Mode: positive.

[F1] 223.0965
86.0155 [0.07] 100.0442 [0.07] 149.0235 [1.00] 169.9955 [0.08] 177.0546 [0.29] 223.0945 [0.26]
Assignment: [M+H]+ of C12H14O4; a weak lead is Diethyl phthalate, CCOC(=O)c1ccccc1C(=O)OCC or something close to it. tR 1641 s.
Chance of each structure for C12H14O4 [M+H]+: Diethyl phthalate, CCOC(=O)c1ccccc1C(=O)OCC: 48%; not listed: 52%
Peak formulas, by exact mass: 223.0945 C12H15O4+ (precursor); 177.0546 C10H9O3+ loss of C2H6O; 149.0235 C8H5O3+ loss of C4H10O

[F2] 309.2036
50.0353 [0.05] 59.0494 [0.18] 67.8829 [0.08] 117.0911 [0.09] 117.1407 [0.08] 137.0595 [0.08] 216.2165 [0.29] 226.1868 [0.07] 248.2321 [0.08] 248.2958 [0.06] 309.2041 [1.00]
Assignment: Ion formula C16H30NaO4+; adduct and structure open. Another ion of the same compound would help confirm this. tR 1646 s.

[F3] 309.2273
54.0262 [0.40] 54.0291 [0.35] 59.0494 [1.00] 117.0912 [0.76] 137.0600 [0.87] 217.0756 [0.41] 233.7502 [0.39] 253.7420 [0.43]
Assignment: Tentatively PPG (5), CC(O)COC(C)COC(C)COC(C)COC(C)CO (C15H32O6, [M+H]+). Class: Organooxygen compounds. tR 1649 s.
Chance of each structure for C15H32O6 [M+H]+: PPG (5), CC(O)COC(C)COC(C)COC(C)COC(C)CO: 69%; not listed: 31%
Peak formulas, by exact mass: 137.0600 C8H9O2+; 117.0912 C6H13O2+; 59.0494 C3H7O+

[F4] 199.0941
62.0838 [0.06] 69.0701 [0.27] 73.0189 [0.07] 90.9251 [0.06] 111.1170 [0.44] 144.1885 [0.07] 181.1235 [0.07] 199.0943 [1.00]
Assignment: By mass alone: 69.0701 C5H9+. tR 1651 s.

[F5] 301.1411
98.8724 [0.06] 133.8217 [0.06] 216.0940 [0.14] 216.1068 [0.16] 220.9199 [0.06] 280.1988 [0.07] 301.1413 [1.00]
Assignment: Ion formula C16H22NaO4+; adduct and structure open. Another ion of the same compound would help confirm this. tR 1664 s.

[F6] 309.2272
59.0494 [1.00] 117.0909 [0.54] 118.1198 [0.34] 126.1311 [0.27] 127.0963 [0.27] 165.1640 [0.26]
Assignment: [M+H]+ of C15H32O6, probably PPG (5), CC(O)COC(C)COC(C)COC(C)COC(C)CO. Class: Organooxygen compounds. tR 1672 s.
Chance of each structure for C15H32O6 [M+H]+: PPG (5), CC(O)COC(C)COC(C)COC(C)COC(C)CO: 82%; CC(O)COC(C)COCC(C)OCC(C)OCC(C)O: 5%; not listed: 13%
Peak formulas, by exact mass: 165.1640 C12H21+; 117.0909 C6H13O2+; 59.0494 C3H7O+

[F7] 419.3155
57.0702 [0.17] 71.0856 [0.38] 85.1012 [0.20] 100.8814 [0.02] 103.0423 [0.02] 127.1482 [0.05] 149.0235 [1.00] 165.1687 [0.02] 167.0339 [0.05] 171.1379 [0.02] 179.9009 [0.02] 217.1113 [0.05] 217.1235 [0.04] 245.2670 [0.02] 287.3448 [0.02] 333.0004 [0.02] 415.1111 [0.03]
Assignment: Candidate ion formulas, none certain: C26H43O4+ (65% of fragment height). Top candidate: [M+H]+ of C26H42O4. If C26H43O4+: fragments: 167.0339 C8H7O4+, 149.0235 C8H5O3+, 127.1482 C9H19+, 85.1012 C6H13+, 71.0856 C5H11+, 57.0702 C4H9+. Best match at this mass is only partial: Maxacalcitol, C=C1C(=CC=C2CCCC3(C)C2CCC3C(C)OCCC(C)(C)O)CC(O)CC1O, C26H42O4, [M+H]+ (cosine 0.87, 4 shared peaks). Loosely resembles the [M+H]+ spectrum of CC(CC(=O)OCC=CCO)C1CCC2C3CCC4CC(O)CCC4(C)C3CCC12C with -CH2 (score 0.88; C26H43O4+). tR 1677 s.

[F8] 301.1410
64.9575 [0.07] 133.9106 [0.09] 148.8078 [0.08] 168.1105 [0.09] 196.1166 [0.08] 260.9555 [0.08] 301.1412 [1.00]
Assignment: Ion formula C16H22NaO4+; adduct and structure open. Another ion of the same compound would help confirm this. tR 1684 s.

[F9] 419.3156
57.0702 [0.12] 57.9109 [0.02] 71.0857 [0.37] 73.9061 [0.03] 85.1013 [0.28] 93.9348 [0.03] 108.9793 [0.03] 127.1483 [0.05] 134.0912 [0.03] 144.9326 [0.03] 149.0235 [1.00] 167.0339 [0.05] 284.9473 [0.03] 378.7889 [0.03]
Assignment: Candidate ion formulas, none certain: C26H43O4+ (69% of fragment height). If C26H43O4+: peaks explained: 167.0339 C8H7O4+, 149.0235 C8H5O3+, 127.1483 C9H19+, 85.1013 C6H13+, 71.0857 C5H11+, 57.0702 C4H9+. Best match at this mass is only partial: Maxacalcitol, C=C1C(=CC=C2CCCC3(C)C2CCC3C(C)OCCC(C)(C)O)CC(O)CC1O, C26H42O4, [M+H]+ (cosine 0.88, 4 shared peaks). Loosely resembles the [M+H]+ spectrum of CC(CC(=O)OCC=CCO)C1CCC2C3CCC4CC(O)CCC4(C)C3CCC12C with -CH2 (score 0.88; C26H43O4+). tR 1697 s.

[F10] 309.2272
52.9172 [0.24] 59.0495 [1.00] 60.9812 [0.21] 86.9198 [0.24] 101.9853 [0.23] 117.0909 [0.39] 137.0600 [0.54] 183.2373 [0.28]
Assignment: [M+H]+ of C15H32O6, probably PPG (5), CC(O)COC(C)COC(C)COC(C)COC(C)CO. Class: Organooxygen compounds. tR 1697 s.
Chance of each structure for C15H32O6 [M+H]+: PPG (5), CC(O)COC(C)COC(C)COC(C)COC(C)CO: 77%; not listed: 23%
Peak formulas, by exact mass: 137.0600 C8H9O2+; 117.0909 C6H13O2+; 59.0495 C3H7O+

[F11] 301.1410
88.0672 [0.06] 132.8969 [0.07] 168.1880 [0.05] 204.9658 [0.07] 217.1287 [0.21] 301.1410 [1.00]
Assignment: Ion formula C16H22NaO4+; adduct and structure open. Another ion of the same compound would help confirm this. tR 1705 s.

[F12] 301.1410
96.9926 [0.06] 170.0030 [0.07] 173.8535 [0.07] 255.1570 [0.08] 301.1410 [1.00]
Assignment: Tentative composition C16H22NaO4+. tR 1725 s.

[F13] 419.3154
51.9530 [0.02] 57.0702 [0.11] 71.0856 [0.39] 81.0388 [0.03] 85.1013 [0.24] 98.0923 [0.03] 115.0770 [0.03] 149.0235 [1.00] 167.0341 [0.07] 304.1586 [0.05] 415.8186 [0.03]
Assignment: Candidate ion formulas, none certain: C26H43O4+ (73% of fragment height). If C26H43O4+: main product ions: 167.0341 C8H7O4+, 149.0235 C8H5O3+, 85.1013 C6H13+, 71.0856 C5H11+, 57.0702 C4H9+. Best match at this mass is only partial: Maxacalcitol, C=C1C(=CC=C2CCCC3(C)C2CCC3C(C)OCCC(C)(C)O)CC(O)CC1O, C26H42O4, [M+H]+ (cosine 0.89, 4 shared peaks). tR 1758 s.

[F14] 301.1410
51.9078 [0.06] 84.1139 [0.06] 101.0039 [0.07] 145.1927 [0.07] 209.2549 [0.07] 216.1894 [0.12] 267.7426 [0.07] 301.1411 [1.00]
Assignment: Ion formula C16H22NaO4+; adduct and structure open. Another ion of the same compound would help confirm this. tR 1767 s.

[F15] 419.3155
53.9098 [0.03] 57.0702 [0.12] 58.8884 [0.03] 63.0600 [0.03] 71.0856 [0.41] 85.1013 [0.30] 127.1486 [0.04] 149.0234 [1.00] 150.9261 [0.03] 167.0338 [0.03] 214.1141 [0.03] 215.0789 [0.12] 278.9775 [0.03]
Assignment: Candidate ion formulas, none certain: C26H43O4+ (68% of fragment height). If C26H43O4+: assigned ions: 149.0234 C8H5O3+, 127.1486 C9H19+, 85.1013 C6H13+, 71.0856 C5H11+, 57.0702 C4H9+. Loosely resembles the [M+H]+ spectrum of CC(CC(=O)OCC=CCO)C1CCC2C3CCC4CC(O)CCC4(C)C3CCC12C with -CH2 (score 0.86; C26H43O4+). tR 1779 s.

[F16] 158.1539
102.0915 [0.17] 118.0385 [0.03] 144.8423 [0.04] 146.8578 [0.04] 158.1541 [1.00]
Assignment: C9H20NO+; most likely C9H19NO as [M+H]+. No structure assigned. tR 1796 s.
Peak formulas, by exact mass: 158.1541 C9H20NO+ (precursor); 102.0915 C5H12NO+ loss of C4H8

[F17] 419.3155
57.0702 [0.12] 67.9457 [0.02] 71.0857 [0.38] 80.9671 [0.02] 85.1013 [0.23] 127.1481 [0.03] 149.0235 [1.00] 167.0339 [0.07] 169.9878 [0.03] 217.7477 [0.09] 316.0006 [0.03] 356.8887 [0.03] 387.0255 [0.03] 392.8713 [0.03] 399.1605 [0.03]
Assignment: Candidate ion formulas, none certain: C26H43O4+ (64% of fragment height). Top candidate: [M+H]+ of C26H42O4. If C26H43O4+: fragments: 167.0339 C8H7O4+, 149.0235 C8H5O3+, 85.1013 C6H13+, 71.0857 C5H11+, 57.0702 C4H9+. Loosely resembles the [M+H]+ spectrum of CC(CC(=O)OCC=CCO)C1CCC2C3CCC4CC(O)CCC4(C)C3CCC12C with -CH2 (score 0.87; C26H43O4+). tR 1799 s.

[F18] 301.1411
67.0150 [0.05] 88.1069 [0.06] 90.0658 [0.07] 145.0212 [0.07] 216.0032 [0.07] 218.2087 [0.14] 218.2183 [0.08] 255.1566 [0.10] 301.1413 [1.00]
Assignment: Ion formula C16H22NaO4+; adduct and structure open. Another ion of the same compound would help confirm this. tR 1810 s.

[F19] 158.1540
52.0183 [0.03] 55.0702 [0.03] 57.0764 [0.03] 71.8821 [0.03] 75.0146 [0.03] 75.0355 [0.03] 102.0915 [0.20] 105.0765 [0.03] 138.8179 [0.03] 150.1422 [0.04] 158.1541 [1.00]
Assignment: C9H20NO+; most likely C9H19NO as [M+H]+. No structure assigned. tR 1818 s.

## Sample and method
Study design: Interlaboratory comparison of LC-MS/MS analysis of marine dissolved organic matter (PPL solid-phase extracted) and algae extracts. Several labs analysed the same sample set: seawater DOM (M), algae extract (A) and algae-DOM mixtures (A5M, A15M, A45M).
Sample: method: laboratory 24; run type: pooled QC
Title: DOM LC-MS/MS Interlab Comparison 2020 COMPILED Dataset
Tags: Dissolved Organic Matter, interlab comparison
